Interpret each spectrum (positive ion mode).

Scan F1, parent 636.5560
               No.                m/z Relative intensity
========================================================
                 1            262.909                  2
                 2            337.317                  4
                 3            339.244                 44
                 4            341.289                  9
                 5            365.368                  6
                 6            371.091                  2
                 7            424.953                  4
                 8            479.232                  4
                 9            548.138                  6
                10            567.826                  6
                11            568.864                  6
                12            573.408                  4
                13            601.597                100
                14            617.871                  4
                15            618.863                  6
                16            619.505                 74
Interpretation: Tentative composition C39H74NO5+. A better scan would help confirm this. Some main peaks are unassigned, so the spectrum may be mixed. Retention time: 34.6 min.

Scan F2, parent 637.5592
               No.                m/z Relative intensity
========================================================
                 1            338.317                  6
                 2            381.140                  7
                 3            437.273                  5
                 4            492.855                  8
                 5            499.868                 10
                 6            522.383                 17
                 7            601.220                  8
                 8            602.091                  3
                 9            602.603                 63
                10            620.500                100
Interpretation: Likely inorganic or metal-containing ion. Retention time: 31.7 min.

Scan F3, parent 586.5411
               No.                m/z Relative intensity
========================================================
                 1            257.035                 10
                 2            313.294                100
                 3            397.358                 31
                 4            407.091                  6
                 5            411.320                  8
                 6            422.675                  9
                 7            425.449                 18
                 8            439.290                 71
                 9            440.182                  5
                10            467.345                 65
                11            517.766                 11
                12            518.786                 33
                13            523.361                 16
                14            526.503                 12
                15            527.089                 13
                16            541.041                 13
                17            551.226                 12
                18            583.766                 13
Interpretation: Tentative composition C35H72NO5+. A better scan would help confirm this. Some main peaks are unassigned, so the spectrum may be mixed. Retention time: 31.8 min.

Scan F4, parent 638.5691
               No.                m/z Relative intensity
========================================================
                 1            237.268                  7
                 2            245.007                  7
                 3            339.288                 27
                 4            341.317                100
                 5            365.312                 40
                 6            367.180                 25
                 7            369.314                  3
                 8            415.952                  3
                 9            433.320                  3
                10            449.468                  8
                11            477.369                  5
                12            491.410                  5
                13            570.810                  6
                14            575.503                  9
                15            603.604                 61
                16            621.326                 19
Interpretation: Tentative composition C39H76NO5+. A better scan would help confirm this. Retention time: 34.0 min.

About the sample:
Source: Mus musculus
Mass spectrometer: LTQ-FT Thermo Scientific
Study design: Lipid droplets were isolated from hepatocytes of mice that were fed normal chow, fasted, or fed a high-fat diet. Lipidomic profiles of triacylglycerols and phospholipids were compared to see how nutritional stress changes the lipid droplet lipidome.
Genotype: wild type
Treatment: fasted, normal chow diet
Method: TG positive mode LC-MS, LTQ ion trap
Material: hepatocyte lipid droplets
Title: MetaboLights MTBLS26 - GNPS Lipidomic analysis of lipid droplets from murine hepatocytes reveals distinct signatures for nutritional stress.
